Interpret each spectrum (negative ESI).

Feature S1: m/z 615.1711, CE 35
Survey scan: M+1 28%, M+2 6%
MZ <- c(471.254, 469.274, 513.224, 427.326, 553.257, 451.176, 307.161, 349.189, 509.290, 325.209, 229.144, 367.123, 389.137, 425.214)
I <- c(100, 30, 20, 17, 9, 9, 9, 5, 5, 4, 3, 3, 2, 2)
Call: Composition C30H31O14-; not identified further. A better scan would help confirm this. Some main peaks are unassigned, so the spectrum may be mixed. Eluted at 57.6 min.

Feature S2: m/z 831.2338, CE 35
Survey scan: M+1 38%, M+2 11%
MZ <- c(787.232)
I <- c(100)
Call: Best ion formula, uncertain: C39H43O20-. A better scan would help confirm this. Eluted at 57.2 min.

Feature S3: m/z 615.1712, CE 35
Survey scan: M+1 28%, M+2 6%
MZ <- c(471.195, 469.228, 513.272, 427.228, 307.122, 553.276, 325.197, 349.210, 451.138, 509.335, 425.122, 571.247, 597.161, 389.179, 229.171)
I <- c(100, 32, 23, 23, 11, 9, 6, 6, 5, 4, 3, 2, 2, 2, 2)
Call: Composition C30H31O14-; not identified further. A better scan would help confirm this. Some main peaks are unassigned, so the spectrum may be mixed. Eluted at 57.6 min.

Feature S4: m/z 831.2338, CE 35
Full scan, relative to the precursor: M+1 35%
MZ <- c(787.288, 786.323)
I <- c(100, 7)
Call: Best ion formula, uncertain: C39H43O20-. A better scan would help confirm this. Some main peaks are unassigned, so the spectrum may be mixed. Eluted at 57.3 min.

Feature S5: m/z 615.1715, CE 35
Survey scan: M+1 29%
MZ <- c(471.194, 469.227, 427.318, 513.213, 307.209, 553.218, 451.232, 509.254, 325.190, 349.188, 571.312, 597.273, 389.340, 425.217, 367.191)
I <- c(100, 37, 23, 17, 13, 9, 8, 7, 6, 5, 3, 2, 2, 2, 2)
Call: Composition C30H31O14-; not identified further. A better scan would help confirm this. Some main peaks are unassigned, so the spectrum may be mixed. Eluted at 57.5 min.

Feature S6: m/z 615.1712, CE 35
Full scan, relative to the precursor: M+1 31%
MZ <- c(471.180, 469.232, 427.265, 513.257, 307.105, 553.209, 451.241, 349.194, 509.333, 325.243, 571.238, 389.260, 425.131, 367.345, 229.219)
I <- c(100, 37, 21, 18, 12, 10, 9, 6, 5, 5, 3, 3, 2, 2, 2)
annotation <- c(NA, NA, NA, NA, "C12H19O9-", NA, NA, NA, NA, NA, NA, NA, NA, NA, NA)
Call: C30H31O14-; most likely C30H32O14 as [M-H]-. No structure assigned. A better scan would help confirm this. (p = 0.88). Eluted at 57.7 min.
Chance of each structure for C30H32O14 [M-H]-: CC(O)(CC(=O)O)CC(=O)OCC1OC(OC(=O)C=Cc2ccc(O)cc2)C(OC(=O)C=Cc2ccc(O)cc2)C(O)C1O (in silico) 0.10; none of these 0.90

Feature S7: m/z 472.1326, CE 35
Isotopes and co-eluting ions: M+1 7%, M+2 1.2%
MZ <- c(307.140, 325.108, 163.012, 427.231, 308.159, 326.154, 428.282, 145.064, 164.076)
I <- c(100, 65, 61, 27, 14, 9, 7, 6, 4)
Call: Best ion formula, uncertain: C24H23O10-. The selected precursor is its M+1 isotope peak. Eluted at 57.7 min.

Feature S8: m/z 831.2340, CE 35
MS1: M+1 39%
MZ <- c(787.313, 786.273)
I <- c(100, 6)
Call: Best ion formula, uncertain: C39H43O20-. A better scan would help confirm this. Some main peaks are unassigned, so the spectrum may be mixed. Eluted at 57.2 min.

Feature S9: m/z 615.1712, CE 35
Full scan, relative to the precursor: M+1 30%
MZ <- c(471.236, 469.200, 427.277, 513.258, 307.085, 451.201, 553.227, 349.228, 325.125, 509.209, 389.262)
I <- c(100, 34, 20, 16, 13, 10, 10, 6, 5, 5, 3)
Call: Composition C30H31O14-; not identified further. A better scan would help confirm this. Some main peaks are unassigned, so the spectrum may be mixed. Eluted at 57.6 min.

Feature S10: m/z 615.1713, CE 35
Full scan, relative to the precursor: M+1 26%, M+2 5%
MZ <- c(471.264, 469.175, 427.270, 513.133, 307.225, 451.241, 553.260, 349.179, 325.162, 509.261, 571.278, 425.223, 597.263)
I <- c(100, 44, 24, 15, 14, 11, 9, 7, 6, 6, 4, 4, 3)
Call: Composition C30H31O14-; not identified further. A better scan would help confirm this. Some main peaks are unassigned, so the spectrum may be mixed. Eluted at 57.5 min.

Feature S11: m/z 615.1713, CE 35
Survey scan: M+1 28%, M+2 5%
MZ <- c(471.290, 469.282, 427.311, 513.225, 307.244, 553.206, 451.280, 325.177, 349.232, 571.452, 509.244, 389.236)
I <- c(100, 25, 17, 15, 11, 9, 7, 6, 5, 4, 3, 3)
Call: Composition C30H31O14-; not identified further. A better scan would help confirm this. Some main peaks are unassigned, so the spectrum may be mixed. Eluted at 57.7 min.

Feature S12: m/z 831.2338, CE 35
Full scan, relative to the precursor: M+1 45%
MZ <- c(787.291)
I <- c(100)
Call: Best ion formula, uncertain: C39H43O20-. A better scan would help confirm this. Some main peaks are unassigned, so the spectrum may be mixed. Eluted at 57.3 min.

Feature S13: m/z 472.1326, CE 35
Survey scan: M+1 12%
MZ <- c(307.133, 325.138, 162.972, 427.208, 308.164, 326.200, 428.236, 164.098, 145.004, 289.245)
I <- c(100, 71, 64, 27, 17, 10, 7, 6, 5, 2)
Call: Best ion formula, uncertain: C24H23O10-. The selected precursor is its M+1 isotope peak. Eluted at 57.7 min.

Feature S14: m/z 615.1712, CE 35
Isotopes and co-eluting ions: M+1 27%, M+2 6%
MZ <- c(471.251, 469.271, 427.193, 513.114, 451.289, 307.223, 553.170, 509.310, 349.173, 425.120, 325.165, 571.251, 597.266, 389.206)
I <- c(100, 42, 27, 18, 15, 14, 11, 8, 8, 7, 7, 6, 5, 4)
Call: Composition C30H31O14-; not identified further. A better scan would help confirm this. Some main peaks are unassigned, so the spectrum may be mixed. Eluted at 57.5 min.

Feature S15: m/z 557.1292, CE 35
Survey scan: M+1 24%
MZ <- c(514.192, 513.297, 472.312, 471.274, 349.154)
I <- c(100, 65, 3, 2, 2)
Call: Best ion formula, uncertain: C27H25O13-. A better scan would help confirm this. Some main peaks are unassigned, so the spectrum may be mixed. Eluted at 57.2 min.

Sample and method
Listed for the study as a whole: Petroselinum crispum, blank sample
Mass spectrometer: LTQ-FT (Thermo Fisher Scientific)
Run details: cultivar: Paramount; organism: Petroselinum crispum; tissue: shoot
Title: LC-MS analysis of parsley
